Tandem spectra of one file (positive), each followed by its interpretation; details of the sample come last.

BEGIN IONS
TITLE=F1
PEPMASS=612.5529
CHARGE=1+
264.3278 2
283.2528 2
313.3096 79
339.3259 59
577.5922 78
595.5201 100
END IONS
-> Composition C37H74NO5+; not identified further. A better scan would help confirm this. It comes off at 23.3 min.

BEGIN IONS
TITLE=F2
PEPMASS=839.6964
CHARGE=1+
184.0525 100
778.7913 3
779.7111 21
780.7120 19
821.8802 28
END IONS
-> C49H96N2O6P+; most likely C49H95N2O6P as [M+H]+. No structure assigned. Class: Sphingolipids. A better scan would help confirm this. Estimated probability 0.86. It comes off at 23.4 min.

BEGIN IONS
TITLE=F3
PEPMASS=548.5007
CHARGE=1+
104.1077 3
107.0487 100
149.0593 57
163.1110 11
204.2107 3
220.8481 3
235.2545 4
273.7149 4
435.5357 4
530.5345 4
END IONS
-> Likely Irganox 1076, CCCCCCCCCCCCCCCCCCOC(=O)CCc1cc(C(C)(C)C)c(O)c(C(C)(C)C)c1 or a close isomer (C35H62O3, [M+NH4]+). Estimated probability 0.79. It comes off at 23.5 min.
Ranked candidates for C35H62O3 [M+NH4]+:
- Irganox 1076, CCCCCCCCCCCCCCCCCCOC(=O)CCc1cc(C(C)(C)C)c(O)c(C(C)(C)C)c1 79%
- none of these 21%
Fragment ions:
- 107.0487: C7H7O+
- 149.0593: C9H9O2+
- 163.1110: C11H15O+

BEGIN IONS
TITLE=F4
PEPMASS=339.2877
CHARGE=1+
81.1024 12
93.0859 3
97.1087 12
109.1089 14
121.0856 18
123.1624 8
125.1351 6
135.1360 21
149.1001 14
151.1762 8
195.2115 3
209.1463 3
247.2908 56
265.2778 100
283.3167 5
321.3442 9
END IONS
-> Composition C21H39O3+; not identified further. A better scan would help confirm this. It comes off at 23.5 min.

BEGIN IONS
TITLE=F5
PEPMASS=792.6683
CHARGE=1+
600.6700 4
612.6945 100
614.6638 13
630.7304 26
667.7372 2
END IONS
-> Ion formula probably C48H90NO7+. A better scan would help confirm this. Some main peaks are unassigned, so the spectrum may be mixed. It comes off at 23.5 min.

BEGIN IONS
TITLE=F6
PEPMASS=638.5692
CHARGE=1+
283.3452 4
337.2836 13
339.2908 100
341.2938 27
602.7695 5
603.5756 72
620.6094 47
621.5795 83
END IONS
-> Ion formula probably C39H76NO5+. A better scan would help confirm this. Some main peaks are unassigned, so the spectrum may be mixed. It comes off at 23.5 min.

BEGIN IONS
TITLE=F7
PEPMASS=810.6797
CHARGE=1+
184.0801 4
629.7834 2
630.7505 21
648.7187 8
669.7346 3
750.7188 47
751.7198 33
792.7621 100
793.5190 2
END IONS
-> Composition C48H92NO8+; not identified further. A better scan would help confirm this. Some main peaks are unassigned, so the spectrum may be mixed. It comes off at 23.5 min.

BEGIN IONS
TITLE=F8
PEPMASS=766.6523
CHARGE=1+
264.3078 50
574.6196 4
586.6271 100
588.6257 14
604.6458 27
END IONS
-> C46H88NO7+; most likely C46H89NO8 as [M+H-H2O]+. No structure assigned. A better scan would help confirm this. Estimated probability 0.92. It comes off at 23.6 min.
Fragment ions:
- 586.6271: C41H80N+

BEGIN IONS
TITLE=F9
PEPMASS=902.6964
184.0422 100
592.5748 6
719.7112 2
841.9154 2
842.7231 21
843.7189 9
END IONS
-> Ion formula probably C54H97NO7P+. A better scan would help confirm this. Estimated probability 0.79. It comes off at 23.6 min.

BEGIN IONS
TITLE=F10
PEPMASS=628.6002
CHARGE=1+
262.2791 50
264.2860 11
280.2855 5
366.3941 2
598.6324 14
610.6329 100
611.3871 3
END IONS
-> Composition C42H78NO2+; not identified further. A better scan would help confirm this. Some main peaks are unassigned, so the spectrum may be mixed. It comes off at 23.7 min.

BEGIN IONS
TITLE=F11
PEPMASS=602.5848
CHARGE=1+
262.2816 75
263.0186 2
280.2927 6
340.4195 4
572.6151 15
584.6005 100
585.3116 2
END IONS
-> Composition C40H76NO2+; not identified further. A better scan would help confirm this. Some main peaks are unassigned, so the spectrum may be mixed. It comes off at 23.7 min.

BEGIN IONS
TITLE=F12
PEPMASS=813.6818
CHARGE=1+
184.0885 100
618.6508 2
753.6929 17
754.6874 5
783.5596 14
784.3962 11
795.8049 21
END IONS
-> C47H94N2O6P+; most likely C47H93N2O6P as [M+H]+. No structure assigned. Class: Sphingolipids. A better scan would help confirm this. Estimated probability 0.79. It comes off at 23.7 min.

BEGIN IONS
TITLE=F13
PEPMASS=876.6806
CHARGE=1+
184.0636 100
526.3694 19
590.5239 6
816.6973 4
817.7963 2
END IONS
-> Ion formula probably C52H95NO7P+. A better scan would help confirm this. Estimated probability 0.79. It comes off at 23.8 min.
Fragment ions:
- 590.5239: C34H73NO4P+

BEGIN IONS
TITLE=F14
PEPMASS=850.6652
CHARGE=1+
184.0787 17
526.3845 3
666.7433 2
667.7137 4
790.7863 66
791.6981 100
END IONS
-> Ion formula probably C50H93NO7P+. It comes off at 23.9 min.

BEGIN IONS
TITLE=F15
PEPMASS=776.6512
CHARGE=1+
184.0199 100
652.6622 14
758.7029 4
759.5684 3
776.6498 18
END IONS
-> Ion formula probably C44H91NO7P+. A better scan would help confirm this. Some main peaks are unassigned, so the spectrum may be mixed. It comes off at 23.9 min.

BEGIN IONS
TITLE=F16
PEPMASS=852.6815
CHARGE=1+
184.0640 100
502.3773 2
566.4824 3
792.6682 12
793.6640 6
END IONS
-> Ion formula probably C50H95NO7P+. A better scan would help confirm this. Estimated probability 0.70. It comes off at 24.0 min.

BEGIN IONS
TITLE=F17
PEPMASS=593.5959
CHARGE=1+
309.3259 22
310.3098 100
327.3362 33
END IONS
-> Likely CCCCCCCCCCCCCCCCCC(=O)NCCNC(=O)CCCCCCCCCCCCCCCCC or a close isomer (C38H76N2O2, [M+H]+). Class: Fatty Acyls. Estimated probability 0.75. It comes off at 24.0 min.
Ranked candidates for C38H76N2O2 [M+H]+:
- CCCCCCCCCCCCCCCCCC(=O)NCCNC(=O)CCCCCCCCCCCCCCCCC 75%
- none of these 25%
Fragment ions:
- 309.3259: C20H41N2+
- 310.3098: C20H40NO+
- 327.3362: C20H43N2O+

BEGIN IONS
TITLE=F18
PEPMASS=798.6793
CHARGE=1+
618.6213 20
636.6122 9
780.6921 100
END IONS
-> Ion formula probably C47H92NO8+. Some main peaks are unassigned, so the spectrum may be mixed. It comes off at 24.0 min.

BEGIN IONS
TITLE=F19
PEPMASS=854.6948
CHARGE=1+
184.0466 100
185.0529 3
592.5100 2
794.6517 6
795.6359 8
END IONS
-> Ion formula probably C50H97NO7P+. A better scan would help confirm this. It comes off at 24.1 min.

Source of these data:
Organism: Homo sapiens
MS platform: LTQ Velos ETD
Clinical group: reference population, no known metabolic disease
Method: LC-MS/MS lipidomics positive mode
Material: blood plasma
Title: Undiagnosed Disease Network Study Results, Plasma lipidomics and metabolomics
